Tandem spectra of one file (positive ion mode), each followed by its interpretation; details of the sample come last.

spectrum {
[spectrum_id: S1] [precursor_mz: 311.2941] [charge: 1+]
1) 311.2913 (int. 999) (C20H39O2+ precursor)
2) 268.2993 (int. 663)
3) 109.1010 (int. 647) (C8H13+)
4) 95.0854 (int. 478) (C7H11+)
5) 269.3027 (int. 458)
6) 97.1010 (int. 435) (C7H13+)
7) 123.1165 (int. 328) (C9H15+)
8) 149.1321 (int. 287) (C11H17+)
9) 111.1167 (int. 240) (C8H15+)
10) 121.1009 (int. 213) (C9H13+)
11) 151.1476 (int. 212) (C11H19+)
12) 137.1319 (int. 156) (C10H17+)
13) 107.0853 (int. 154) (C8H11+)
14) 135.1165 (int. 149) (C10H15+)
15) 255.1509 (int. 147)
16) 125.0955 (int. 123) (C8H13O+)
17) 191.1795 (int. 69)
18) 293.2827 (int. 65) (C20H37O+)
19) 139.1118 (int. 62) (C9H15O+)
20) 161.0959 (int. 60)
21) 165.1642 (int. 56) (C12H21+)
22) 127.1113 (int. 56) (C8H15O+)
23) 163.1477 (int. 55) (C12H19+)
24) 177.1637 (int. 54)
25) 115.0749 (int. 51) (C6H11O2+)
26) 93.0697 (int. 49) (C7H9+)
27) 125.1318 (int. 47) (C9H17+)
28) 97.0646 (int. 46) (C6H9O+)
29) 275.2735 (int. 45) (C20H35+)
30) 201.1267 (int. 45)
31) 111.0804 (int. 44) (C7H11O+)
32) 167.1425 (int. 40) (C11H19O+)
33) 135.0798 (int. 34)
34) 113.0958 (int. 33) (C7H13O+)
35) 99.0800 (int. 32) (C6H11O+)
36) 189.0901 (int. 32)
}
C20H39O2+; most likely C20H38O2 as [M+H]+. No structure assigned. Retention time: 1585 s.

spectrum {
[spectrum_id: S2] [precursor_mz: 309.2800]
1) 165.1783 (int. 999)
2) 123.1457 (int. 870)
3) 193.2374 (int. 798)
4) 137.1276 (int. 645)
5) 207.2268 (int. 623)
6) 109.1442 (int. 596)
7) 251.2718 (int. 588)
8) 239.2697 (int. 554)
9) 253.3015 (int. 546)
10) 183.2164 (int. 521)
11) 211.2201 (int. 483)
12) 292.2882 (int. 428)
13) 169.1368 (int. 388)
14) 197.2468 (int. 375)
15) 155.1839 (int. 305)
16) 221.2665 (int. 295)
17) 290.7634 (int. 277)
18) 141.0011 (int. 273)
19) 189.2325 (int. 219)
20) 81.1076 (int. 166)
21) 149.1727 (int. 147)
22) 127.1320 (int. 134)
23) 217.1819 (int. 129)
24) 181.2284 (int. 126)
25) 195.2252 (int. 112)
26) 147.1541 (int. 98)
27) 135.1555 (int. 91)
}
Composition C20H37O2+; not identified further. This scan alone may not settle the call. Some main peaks are unassigned, so the spectrum may be mixed. Retention time: 1589 s.

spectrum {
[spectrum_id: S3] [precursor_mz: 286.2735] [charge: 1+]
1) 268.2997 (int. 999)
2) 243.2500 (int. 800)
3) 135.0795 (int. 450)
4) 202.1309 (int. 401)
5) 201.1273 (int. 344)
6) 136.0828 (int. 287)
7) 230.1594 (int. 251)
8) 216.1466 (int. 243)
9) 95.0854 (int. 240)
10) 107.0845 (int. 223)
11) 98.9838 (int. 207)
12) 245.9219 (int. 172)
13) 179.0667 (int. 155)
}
Best ion formula, uncertain: C17H36NO2+. Retention time: 1580 s.

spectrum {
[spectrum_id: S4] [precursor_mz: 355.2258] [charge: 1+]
1) 355.2256 (int. 999) (C23H31O3+ precursor)
2) 299.1633 (int. 242) (C19H23O3+)
3) 312.3256 (int. 164)
4) 233.1532 (int. 160) (C15H21O2+)
5) 103.0752 (int. 87) (C5H11O2+)
6) 285.0089 (int. 65)
7) 109.1009 (int. 51) (C8H13+)
8) 149.0593 (int. 47) (C9H9O2+)
9) 95.0853 (int. 45) (C7H11+)
10) 313.3287 (int. 43)
11) 97.1010 (int. 41) (C7H13+)
12) 336.3252 (int. 37)
13) 123.1166 (int. 34) (C9H15+)
14) 177.0905 (int. 31) (C11H13O2+)
15) 111.1165 (int. 30) (C8H15+)
16) 326.3409 (int. 27)
17) 295.2983 (int. 26)
18) 294.3146 (int. 23)
19) 104.0782 (int. 20)
20) 137.1320 (int. 19) (C10H17+)
21) 337.3322 (int. 17)
22) 271.1682 (int. 16) (C18H23O2+)
23) 253.1892 (int. 15)
24) 144.1378 (int. 13)
25) 338.3417 (int. 13)
26) 110.1049 (int. 12)
27) 320.3027 (int. 12)
28) 296.2992 (int. 11)
29) 324.3259 (int. 11)
30) 125.1322 (int. 11) (C9H17+)
31) 337.2542 (int. 10)
32) 124.1207 (int. 10)
33) 229.1545 (int. 10)
34) 154.1221 (int. 10)
35) 310.3190 (int. 9)
36) 327.3408 (int. 9)
}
C23H31O3+; most likely C23H30O3 as [M+H]+. No structure assigned. Retention time: 1602 s.

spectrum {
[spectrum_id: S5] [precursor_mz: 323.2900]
1) 323.2914 (int. 999) (C21H39O2+ precursor)
2) 109.1010 (int. 485) (C8H13+)
3) 123.1166 (int. 399) (C9H15+)
4) 95.0854 (int. 332) (C7H11+)
5) 97.1010 (int. 242) (C7H13+)
6) 137.1322 (int. 226) (C10H17+)
7) 113.0595 (int. 207) (C6H9O2+)
8) 155.1062 (int. 183) (C9H15O2+)
9) 111.1167 (int. 165) (C8H15+)
10) 305.2799 (int. 143)
11) 121.1007 (int. 138) (C9H13+)
12) 151.1476 (int. 137) (C11H19+)
13) 305.2976 (int. 129)
14) 265.2522 (int. 127) (C18H33O+)
15) 151.1113 (int. 114) (C10H15O+)
16) 149.1320 (int. 112) (C11H17+)
17) 137.0959 (int. 111) (C9H13O+)
18) 294.3157 (int. 107)
19) 135.1164 (int. 107) (C10H15+)
20) 107.0852 (int. 105) (C8H11+)
21) 165.1635 (int. 104) (C12H21+)
22) 280.2991 (int. 104)
23) 163.1478 (int. 92) (C12H19+)
24) 247.2411 (int. 92) (C18H31+)
25) 281.2829 (int. 90) (C19H37O+)
26) 287.2734 (int. 80) (C21H35+)
27) 111.0804 (int. 77) (C7H11O+)
28) 109.0646 (int. 76) (C7H9O+)
29) 125.0961 (int. 74) (C8H13O+)
30) 139.1117 (int. 73) (C9H15O+)
31) 183.1375 (int. 62) (C11H19O2+)
32) 99.0802 (int. 60) (C6H11O+)
33) 179.1791 (int. 60) (C13H23+)
34) 133.1007 (int. 60) (C10H13+)
35) 165.1265 (int. 57) (C11H17O+)
36) 126.0909 (int. 54)
}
Best ion formula, uncertain: C21H39O2+. Retention time: 1604 s.

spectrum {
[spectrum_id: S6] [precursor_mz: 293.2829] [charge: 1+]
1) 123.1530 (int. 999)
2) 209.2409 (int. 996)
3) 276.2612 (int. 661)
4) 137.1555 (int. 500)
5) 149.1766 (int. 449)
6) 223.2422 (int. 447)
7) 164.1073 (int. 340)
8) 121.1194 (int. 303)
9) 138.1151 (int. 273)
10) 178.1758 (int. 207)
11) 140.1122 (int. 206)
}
Composition C20H37O+; not identified further. This scan alone may not settle the call. Some main peaks are unassigned, so the spectrum may be mixed. Retention time: 1610 s.

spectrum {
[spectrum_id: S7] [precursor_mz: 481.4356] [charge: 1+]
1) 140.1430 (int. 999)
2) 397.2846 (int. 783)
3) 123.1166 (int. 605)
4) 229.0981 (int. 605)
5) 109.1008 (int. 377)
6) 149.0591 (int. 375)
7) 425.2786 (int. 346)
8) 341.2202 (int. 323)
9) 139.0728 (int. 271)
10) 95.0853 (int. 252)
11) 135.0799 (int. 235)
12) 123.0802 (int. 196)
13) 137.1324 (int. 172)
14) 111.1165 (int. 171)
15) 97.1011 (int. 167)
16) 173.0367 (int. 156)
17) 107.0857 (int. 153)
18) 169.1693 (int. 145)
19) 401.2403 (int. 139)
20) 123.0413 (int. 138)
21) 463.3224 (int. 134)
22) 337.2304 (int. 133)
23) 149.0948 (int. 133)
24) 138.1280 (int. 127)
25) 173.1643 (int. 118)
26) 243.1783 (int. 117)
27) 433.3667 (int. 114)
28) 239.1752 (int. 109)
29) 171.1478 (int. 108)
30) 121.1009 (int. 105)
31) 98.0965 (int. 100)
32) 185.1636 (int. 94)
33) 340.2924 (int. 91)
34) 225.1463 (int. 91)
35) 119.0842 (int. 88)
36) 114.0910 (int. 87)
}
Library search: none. Formula: undetermined. Small ions: 169.1693 C10H21N2+, 140.1430 C9H18N+, 138.1280 C9H16N+, 137.1324 C10H17+, 123.1166 C9H15+, 121.1009 C9H13+, 111.1165 C8H15+, 109.1008 C8H13+, 107.0857 C8H11+, 98.0965 C6H12N+, 97.1011 C7H13+, 95.0853 C7H11+. Retention time: 1564 s.

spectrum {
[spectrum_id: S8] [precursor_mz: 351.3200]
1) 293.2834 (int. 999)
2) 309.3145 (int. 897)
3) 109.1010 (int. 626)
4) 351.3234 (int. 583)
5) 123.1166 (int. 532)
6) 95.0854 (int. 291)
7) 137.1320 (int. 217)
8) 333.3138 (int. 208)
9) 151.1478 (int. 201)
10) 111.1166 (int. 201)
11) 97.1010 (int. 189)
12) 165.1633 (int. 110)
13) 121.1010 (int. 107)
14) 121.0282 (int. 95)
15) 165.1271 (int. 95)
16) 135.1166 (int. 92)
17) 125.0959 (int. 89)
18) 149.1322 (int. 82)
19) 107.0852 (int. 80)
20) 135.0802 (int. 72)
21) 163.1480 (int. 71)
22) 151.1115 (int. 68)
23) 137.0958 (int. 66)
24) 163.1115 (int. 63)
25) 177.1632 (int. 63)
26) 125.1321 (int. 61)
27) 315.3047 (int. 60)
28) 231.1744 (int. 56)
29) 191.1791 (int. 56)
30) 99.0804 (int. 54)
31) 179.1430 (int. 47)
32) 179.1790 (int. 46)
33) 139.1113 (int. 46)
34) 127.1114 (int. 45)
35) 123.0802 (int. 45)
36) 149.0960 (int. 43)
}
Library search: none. Formula: undetermined. Small ions: 151.1478 C11H19+, 149.1322 C11H17+, 137.1320 C10H17+, 135.1166 C10H15+, 125.1321 C9H17+, 123.1166 C9H15+, 121.1010 C9H13+, 111.1166 C8H15+, 109.1010 C8H13+, 107.0852 C8H11+, 97.1010 C7H13+, 95.0854 C7H11+. Retention time: 1593 s.

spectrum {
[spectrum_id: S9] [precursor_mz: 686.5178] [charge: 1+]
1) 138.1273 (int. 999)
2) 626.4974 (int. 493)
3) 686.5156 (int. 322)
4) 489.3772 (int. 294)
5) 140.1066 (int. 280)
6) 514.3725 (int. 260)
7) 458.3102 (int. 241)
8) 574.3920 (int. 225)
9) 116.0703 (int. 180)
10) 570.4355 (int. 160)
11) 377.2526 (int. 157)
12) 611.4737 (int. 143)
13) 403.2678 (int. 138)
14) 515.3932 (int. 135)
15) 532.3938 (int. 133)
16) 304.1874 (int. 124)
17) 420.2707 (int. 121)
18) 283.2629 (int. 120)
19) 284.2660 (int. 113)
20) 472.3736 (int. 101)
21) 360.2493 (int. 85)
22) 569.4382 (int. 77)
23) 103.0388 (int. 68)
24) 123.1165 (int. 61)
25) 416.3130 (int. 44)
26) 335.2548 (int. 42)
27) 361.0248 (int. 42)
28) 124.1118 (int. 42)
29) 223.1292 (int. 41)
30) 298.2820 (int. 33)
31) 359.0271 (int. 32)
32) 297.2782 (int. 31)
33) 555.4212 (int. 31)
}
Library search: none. Ranked ion formulas (unconfirmed): C38H72NO9+ 0.38. Losses from the precursor: C2H4O2 to 626.4974. Small ions: 138.1273 C9H16N+, 123.1165 C9H15+, 116.0703 C5H10NO2+, 103.0388 C4H7O3+. Retention time: 1570 s.

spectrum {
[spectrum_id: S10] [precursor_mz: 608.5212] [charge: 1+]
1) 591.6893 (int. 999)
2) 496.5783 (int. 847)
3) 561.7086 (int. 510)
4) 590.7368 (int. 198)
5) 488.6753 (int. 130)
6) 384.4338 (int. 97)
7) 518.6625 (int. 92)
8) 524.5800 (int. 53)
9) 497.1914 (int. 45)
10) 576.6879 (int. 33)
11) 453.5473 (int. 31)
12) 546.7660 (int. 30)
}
Reads as inorganic or metal-containing ion. This scan alone may not settle the call. Retention time: 1565 s.

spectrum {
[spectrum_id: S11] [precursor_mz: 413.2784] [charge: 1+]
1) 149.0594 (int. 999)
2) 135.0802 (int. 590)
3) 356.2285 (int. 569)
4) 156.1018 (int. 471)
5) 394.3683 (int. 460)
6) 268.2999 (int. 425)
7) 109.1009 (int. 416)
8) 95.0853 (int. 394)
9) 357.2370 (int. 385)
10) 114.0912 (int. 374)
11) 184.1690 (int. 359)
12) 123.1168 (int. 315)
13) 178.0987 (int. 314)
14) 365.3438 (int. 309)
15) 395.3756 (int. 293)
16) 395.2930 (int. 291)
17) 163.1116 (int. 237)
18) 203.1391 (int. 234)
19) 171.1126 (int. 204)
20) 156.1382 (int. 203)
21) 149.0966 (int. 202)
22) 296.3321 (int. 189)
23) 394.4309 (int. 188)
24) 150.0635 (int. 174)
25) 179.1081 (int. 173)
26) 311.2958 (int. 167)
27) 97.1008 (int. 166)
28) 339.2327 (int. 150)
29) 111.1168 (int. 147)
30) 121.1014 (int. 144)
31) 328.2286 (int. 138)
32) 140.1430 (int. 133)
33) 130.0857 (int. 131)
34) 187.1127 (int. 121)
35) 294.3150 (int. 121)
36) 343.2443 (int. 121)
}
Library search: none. Formula: undetermined. Small ions: 149.0966 C10H13O+, 140.1430 C9H18N+, 123.1168 C9H15+, 121.1014 C9H13+, 111.1168 C8H15+, 109.1009 C8H13+, 97.1008 C7H13+, 95.0853 C7H11+. Retention time: 1615 s.

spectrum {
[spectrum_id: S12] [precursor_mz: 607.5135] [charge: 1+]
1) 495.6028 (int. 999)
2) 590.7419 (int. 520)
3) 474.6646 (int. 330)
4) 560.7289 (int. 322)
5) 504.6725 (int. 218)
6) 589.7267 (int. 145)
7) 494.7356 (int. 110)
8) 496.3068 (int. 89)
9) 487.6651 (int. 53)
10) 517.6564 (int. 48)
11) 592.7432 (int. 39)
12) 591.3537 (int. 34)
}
Reads as inorganic or metal-containing ion. This scan alone may not settle the call. Retention time: 1588 s.

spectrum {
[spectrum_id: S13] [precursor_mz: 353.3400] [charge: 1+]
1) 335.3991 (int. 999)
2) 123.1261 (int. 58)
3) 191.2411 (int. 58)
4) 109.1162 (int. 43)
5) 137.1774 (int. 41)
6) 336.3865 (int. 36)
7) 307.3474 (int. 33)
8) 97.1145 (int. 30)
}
Composition C23H45O2+; not identified further. This scan alone may not settle the call. Some main peaks are unassigned, so the spectrum may be mixed. Retention time: 1601 s.

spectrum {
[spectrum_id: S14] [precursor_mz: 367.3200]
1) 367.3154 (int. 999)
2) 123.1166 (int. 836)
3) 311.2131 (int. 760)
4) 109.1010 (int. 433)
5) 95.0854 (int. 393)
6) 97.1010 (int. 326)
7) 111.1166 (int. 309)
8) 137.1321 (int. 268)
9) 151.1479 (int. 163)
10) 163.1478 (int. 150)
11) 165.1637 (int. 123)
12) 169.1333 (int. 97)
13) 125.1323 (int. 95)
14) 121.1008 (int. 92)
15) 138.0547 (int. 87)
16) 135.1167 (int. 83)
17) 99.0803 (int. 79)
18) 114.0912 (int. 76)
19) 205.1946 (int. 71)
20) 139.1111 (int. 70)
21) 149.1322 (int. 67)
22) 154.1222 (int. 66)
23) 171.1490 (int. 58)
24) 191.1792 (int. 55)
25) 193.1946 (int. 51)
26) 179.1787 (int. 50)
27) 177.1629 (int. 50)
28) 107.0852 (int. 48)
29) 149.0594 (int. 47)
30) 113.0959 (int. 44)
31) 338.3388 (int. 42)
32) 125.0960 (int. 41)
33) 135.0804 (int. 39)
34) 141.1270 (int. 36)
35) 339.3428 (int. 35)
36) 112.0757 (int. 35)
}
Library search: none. Formula: undetermined. Small ions: 165.1637 C12H21+, 163.1478 C12H19+, 151.1479 C11H19+, 149.1322 C11H17+, 137.1321 C10H17+, 135.1167 C10H15+, 125.1323 C9H17+, 123.1166 C9H15+, 121.1008 C9H13+, 111.1166 C8H15+, 109.1010 C8H13+, 107.0852 C8H11+, 97.1010 C7H13+, 95.0854 C7H11+. Retention time: 1589 s.

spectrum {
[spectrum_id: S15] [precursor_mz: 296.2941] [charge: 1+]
1) 296.2941 (int. 999) (C19H38NO+ precursor)
2) 97.1011 (int. 283) (C7H13+)
3) 111.1166 (int. 199) (C8H15+)
4) 184.1691 (int. 96) (C11H22NO+)
5) 170.1534 (int. 94) (C10H20NO+)
6) 156.1379 (int. 91) (C9H18NO+)
7) 198.1848 (int. 89) (C12H24NO+)
8) 212.2004 (int. 87) (C13H26NO+)
9) 226.2160 (int. 86) (C14H28NO+)
10) 142.1222 (int. 81) (C8H16NO+)
11) 125.1322 (int. 71) (C9H17+)
12) 128.1066 (int. 67) (C7H14NO+)
13) 240.2315 (int. 65) (C15H30NO+)
14) 114.0911 (int. 51) (C6H12NO+)
15) 254.2471 (int. 24) (C16H32NO+)
16) 139.1477 (int. 18) (C10H19+)
17) 95.0853 (int. 17) (C7H11+)
18) 109.1008 (int. 15) (C8H13+)
19) 278.2827 (int. 15) (C19H36N+)
20) 100.0753 (int. 13) (C5H10NO+)
21) 123.1166 (int. 10)
}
C19H38NO+; most likely C19H37NO as [M+H]+. No structure assigned. Retention time: 1568 s.

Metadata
Species: Homo sapiens
MS platform: LTQ Orbitrap Velos
Time: 0 h
Treatment: mock infection
Material: primary human airway epithelial cells
Method: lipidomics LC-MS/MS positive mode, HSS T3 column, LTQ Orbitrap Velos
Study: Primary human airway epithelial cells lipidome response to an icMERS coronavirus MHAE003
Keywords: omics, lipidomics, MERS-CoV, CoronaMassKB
